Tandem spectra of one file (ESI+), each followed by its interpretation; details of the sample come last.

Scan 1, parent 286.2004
86.0963 541 C5H12N+
90.9337 565
120.0804 699 C8H10N+
133.1017 690 C10H13+
173.1329 999 C13H17+
191.1428 851 C13H19O+ (loss of C2H9NO3)
251.1653 621
258.1591 895
269.8799 566
Interpretation: Best ion formula, uncertain: C15H28NO4+. Confidence 0.84. Retention time: 204 s.
Ranked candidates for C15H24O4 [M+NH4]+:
- CC(=O)OC12CCCCC1C1(O)C(O)CCCCC21 0.12
- other 0.88

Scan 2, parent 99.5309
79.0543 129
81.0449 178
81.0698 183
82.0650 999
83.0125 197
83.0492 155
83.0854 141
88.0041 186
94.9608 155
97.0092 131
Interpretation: No annotation. Retention time: 219 s.

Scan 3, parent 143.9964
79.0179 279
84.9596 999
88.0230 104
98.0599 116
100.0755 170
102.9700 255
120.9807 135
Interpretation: Reads as calcium adduct ion (CaC3H6NO3+). Confidence 0.58. Retention time: 213 s.

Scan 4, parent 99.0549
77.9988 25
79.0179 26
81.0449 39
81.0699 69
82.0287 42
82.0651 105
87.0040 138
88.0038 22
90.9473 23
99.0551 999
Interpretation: Ion C4H7N2O+, likely [M+H]+ of C4H6N2O; structure open. Retention time: 223 s.

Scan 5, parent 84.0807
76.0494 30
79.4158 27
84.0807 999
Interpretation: The ion is C5H10N+. A better scan would help confirm this. Retention time: 210 s.

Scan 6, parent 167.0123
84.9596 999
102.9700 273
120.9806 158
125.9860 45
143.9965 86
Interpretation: Likely inorganic or metal-containing ion. Confidence 0.80. Retention time: 235 s.

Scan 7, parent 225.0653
81.0699 18
83.0490 13
83.0855 10
93.0698 11
95.0852 23
105.0696 11
109.1008 15
133.1006 11
137.1321 13
147.0553 18
161.1325 23
165.0907 9
165.1271 13
179.0599 79 C12H7N2+ (loss of CH2O2)
189.1266 12
197.0706 14 C12H9N2O+ (loss of CO)
207.0549 145 C13H7N2O+ (loss of H2O)
207.1368 18
225.0656 999 C13H9N2O2+ precursor
Interpretation: [M+H]+ of C13H8N2O2; best candidate, uncertain: phenazine-1-carboxylic acid, O=C(O)c1cccc2nc3ccccc3nc12. Confidence 0.65. Retention time: 200 s.
Ranked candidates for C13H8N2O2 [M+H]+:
- phenazine-1-carboxylic acid, O=C(O)c1cccc2nc3ccccc3nc12 0.65
- other 0.35

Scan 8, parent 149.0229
81.0696 16
90.9792 18
93.0697 21
107.0852 41
121.0283 184 C7H5O2+ (loss of CO)
121.0645 91
131.0484 28
149.0231 999 C8H5O3+ precursor
Interpretation: The ion is C8H5O3+. A better scan would help confirm this. Confidence 0.97. Retention time: 218 s.

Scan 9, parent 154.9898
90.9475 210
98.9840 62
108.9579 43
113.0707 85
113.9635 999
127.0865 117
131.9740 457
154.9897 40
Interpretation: Likely inorganic or metal-containing ion. Confidence 0.80. Retention time: 233 s.

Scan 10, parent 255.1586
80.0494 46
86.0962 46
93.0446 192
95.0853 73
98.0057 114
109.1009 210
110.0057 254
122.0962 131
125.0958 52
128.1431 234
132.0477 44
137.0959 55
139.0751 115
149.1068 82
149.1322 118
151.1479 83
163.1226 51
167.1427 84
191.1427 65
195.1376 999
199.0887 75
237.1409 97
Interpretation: Losses from the precursor: C2H4O2 to 195.1376, C6H10O4 to 109.1009. Low-mass fragments fit 163.1226 C10H15N2+, 151.1479 C11H19+, 149.1322 C11H17+, 149.1068 C9H13N2+, 137.0959 C9H13O+, 122.0962 C8H12N+, 109.1009 C8H13+, 95.0853 C7H11+, 93.0446 C5H5N2+. Retention time: 231 s.

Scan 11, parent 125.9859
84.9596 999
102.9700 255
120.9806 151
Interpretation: Reads as calcium adduct ion (CaC3H4NO2+). Confidence 0.65. Retention time: 212 s.

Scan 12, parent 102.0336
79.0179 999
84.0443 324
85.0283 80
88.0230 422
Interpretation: No confident match or formula. Retention time: 205 s.

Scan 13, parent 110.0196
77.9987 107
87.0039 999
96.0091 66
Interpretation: Reads as magnesium adduct ion (MgC2H4N3O+). A better scan would help confirm this. Confidence 0.90. Retention time: 236 s.

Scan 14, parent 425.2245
113.0594 131 C6H9O2+
337.2088 41 C16H30N2NaO4+ (loss of C3H4O3)
339.1883 315 C15H28N2NaO5+ (loss of C4H6O2)
381.2358 31 C18H34N2NaO5+ (loss of CO2)
425.2248 999 C19H34N2NaO7+ precursor
Interpretation: Ion C19H34N2NaO7+, likely [M+Na]+ of C19H34N2O7; structure open. Likely class: Carboxylic acids and derivatives. Confidence 0.88. Retention time: 225 s.
Ranked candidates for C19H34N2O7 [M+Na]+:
- C=C(C)C(=O)OCCOC(=O)NCC(C)(C)CC(C)CCNC(=O)OCCO 0.11
- C=C(C)C(=O)OCCOC(=O)NCCC(C)CC(C)(C)CNC(=O)OCCO 0.09
- C=C(C)C(=O)OCCOC(=O)NCC(C)CC(C)(C)CCNC(=O)OCCO (in silico) 0.07
- C=C(C)C(=O)OCCOC(=O)NCCC(C)(C)CC(C)CNC(=O)OCCO (in silico) 0.06
- other 0.67

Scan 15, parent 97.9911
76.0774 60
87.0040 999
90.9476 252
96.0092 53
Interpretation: Reads as magnesium adduct ion (MgC2H4NS+). A better scan would help confirm this. Confidence 0.89. Retention time: 227 s.

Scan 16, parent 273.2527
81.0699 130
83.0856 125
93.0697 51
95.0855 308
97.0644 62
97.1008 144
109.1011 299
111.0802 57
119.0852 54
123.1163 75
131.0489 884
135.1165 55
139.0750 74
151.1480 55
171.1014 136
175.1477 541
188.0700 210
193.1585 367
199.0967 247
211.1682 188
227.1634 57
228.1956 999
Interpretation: Losses from the precursor: C2H7N to 228.1956. Low-mass fragments fit 97.1008 C7H13+, 83.0856 C6H11+. Retention time: 228 s.

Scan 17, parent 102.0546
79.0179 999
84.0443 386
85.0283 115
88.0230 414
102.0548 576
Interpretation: Ion C4H8NO2+, likely [M+H]+ of C4H7NO2; structure open. Retention time: 218 s.

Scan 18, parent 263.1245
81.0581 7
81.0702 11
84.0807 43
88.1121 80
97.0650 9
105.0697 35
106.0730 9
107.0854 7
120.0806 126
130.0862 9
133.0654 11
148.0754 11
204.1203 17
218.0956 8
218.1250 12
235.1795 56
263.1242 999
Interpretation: Low-mass fragments fit 130.0862 C6H12NO2+, 120.0806 C8H10N+, 107.0854 C8H11+, 105.0697 C8H9+, 97.0650 C6H9O+, 88.1121 C5H14N+, 84.0807 C5H10N+, 81.0702 C6H9+. Commonly read as 120.0806 (phenylalanine immonium), 84.0807 (lysine or pipecolate immonium), though other structures fit. Retention time: 204 s.

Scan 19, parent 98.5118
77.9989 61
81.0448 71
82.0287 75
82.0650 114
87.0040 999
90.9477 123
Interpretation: No confident match or formula. Retention time: 230 s.

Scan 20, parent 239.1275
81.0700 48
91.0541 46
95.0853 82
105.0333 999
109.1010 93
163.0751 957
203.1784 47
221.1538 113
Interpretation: Ranked ion formulas (unconfirmed): C13H19O4+ 0.55. Top candidate: [M+H]+ of C13H18O4. Assuming C13H19O4+: peaks explained: 163.0751 C10H11O2+, 109.1010 C8H13+, 105.0333 C7H5O+, 95.0853 C7H11+, 91.0541 C7H7+, 81.0700 C6H9+. Retention time: 210 s.

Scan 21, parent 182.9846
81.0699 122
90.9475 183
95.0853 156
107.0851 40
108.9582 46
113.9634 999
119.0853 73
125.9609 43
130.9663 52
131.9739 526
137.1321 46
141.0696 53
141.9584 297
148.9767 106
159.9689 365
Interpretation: Likely inorganic or metal-containing ion. Confidence 0.80. Retention time: 201 s.

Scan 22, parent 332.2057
113.0595 999 C6H9O2+
114.0629 407
181.0856 102 C10H13O3+
297.1700 42 C16H25O5+ (loss of H2O + NH3)
332.2106 117
Interpretation: Best ion formula, uncertain: C16H30NO6+. Confidence 0.52. Retention time: 237 s.

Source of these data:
Organism or sample type: Homo sapiens
Instrument: Q Exactive
Preparation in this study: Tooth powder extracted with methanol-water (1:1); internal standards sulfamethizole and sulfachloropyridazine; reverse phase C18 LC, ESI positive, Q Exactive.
Extract: methanol-water (1:1)
Method: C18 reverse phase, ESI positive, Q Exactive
Material: tooth powder
Clinical group: no disease reported
Project: phase2 1000 teeth
